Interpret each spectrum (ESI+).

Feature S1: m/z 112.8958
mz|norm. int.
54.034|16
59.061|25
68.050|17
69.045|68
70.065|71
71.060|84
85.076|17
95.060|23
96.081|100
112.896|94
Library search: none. No confident formula. RT = 9.4 min

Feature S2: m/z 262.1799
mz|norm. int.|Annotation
57.070|14|C4H9+
57.982|5|
58.065|42|C3H8N+
100.090|5|
182.234|5|
189.092|6|C12H13O2+ (loss of C4H11N)
212.891|5|
225.047|5|
242.984|5|
262.180|100|C16H24NO2+ (precursor)
Ion formula C16H24NO2+; adduct and structure open. A better scan would help confirm this. RT = 9.1 min

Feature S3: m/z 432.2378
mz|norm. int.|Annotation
105.070|20|C8H9+
119.086|4|
121.065|7|C8H9O+
122.073|8|
123.080|5|C8H11O+
150.068|21|C9H10O2+•
151.075|84|C9H11O2+
152.083|5|
191.107|15|C12H15O2+
414.348|100|
Ion formula probably C24H34NO6+. A better scan would help confirm this. RT = 8.9 min

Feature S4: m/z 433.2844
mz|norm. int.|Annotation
150.067|10|C9H10O2+•
151.075|32|C9H11O2+
188.108|33|C12H14NO+
203.118|16|C12H15N2O+
216.140|28|
231.149|22|C14H19N2O+
375.206|24|C24H27N2O2+ (loss of C4H10)
414.348|17|
415.353|21|
433.284|100|C28H37N2O2+ (precursor)
Likely CCOc1ccc2c(c1)C(C)=CC(C)(C)N2c1cc(OCC)cc2c1NC(C)(C)C=C2C (C28H36N2O2, [M+H]+). Likely class: Quinolines and derivatives. RT = 8.9 min.
Ranked candidates for C28H36N2O2 [M+H]+: CCOc1ccc2c(c1)C(C)=CC(C)(C)N2c1cc(OCC)cc2c1NC(C)(C)C=C2C, p=76%; none of these, p=24%

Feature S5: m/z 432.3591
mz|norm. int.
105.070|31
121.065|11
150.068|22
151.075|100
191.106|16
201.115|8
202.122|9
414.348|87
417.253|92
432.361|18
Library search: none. No confident formula. Mass differences fit H2O to 414.348. Fragments with one fitting formula: 121.065 C8H9O+, 105.070 C8H9+. RT = 9.0 min

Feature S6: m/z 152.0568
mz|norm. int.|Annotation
56.386|4|
61.546|4|
73.213|4|
74.550|3|
110.035|10|C4H4N3O+ (loss of CH2N2)
135.030|15|C5H3N4O+ (loss of NH3)
152.057|100|C5H6N5O+ (precursor)
Ion formula C5H6N5O+; adduct and structure open. Likely class: Imidazopyrimidines. RT = 9.3 min

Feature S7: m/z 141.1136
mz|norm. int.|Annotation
58.065|6|C3H8N+ (loss of C3H5N3)
70.065|12|C4H8N+ (loss of C2H5N3)
72.081|9|C4H10N+ (loss of C2H3N3)
83.085|15|
85.076|32|C4H9N2+ (loss of C2H4N2)
98.071|13|C4H8N3+ (loss of C2H5N)
112.087|67|C5H10N3+ (loss of CH3N)
115.940|7|
141.113|100|C6H13N4+ (precursor)
Likely Methenamine, C1N2CN3CN1CN(C2)C3 (C6H12N4, [M+H]+). Likely class: Diazinanes. RT = 9.3 min.
Ranked candidates for C6H12N4 [M+H]+: Methenamine, C1N2CN3CN1CN(C2)C3, p=86%; none of these, p=14%

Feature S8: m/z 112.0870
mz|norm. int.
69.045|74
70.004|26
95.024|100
Ion formula C5H10N3+; adduct and structure open. May be an in-source fragment. RT = 9.1 min

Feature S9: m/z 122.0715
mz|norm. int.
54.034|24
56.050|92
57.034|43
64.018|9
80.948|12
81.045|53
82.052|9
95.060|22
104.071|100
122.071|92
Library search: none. No confident formula. Mass differences fit HCN to 95.060. Fragments with one fitting formula: 95.060 C5H7N2+, 81.045 C4H5N2+, 64.018 C4H2N+, 57.034 C3H5O+, 54.034 C3H4N+. RT = 9.1 min

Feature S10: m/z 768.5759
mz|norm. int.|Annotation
57.070|13|C4H9+
69.033|13|C4H5O+
69.984|5|
91.054|25|C7H7+
133.101|100|C10H13+
153.091|12|C9H13O2+
197.806|7|
205.036|6|
455.372|9|C27H51O5+
Ion formula probably C47H78NO7+. A better scan would help confirm this. RT = 9.0 min

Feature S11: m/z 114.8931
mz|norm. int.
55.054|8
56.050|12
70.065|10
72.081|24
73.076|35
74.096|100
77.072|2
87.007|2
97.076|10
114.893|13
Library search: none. No confident formula. RT = 9.3 min

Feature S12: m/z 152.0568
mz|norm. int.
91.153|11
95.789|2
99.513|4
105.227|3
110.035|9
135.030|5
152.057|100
Ion formula C5H6N5O+; adduct and structure open. A better scan would help confirm this. RT = 9.3 min

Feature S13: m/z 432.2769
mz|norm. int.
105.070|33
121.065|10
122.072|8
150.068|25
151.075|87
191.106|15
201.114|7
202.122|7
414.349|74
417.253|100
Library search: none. No confident formula. Fragments with one fitting formula: 121.065 C8H9O+, 105.070 C8H9+. RT = 9.0 min

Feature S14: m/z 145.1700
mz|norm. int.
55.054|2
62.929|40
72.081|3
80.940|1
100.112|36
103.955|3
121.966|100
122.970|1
Ion C8H21N2+, likely [M+H]+ of C8H20N2; structure open. Some main peaks are unassigned, so the spectrum may be mixed. RT = 9.1 min

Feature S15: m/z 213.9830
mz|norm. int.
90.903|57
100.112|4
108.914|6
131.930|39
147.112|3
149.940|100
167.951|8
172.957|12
Reads as inorganic or metal-containing ion. RT = 9.0 min

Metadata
Organism: Mus musculus
Acquired on: Q Exactive
Sample: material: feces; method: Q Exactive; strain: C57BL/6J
Study: Hyperglycemic Gut Antibiotic Resilience
Tags: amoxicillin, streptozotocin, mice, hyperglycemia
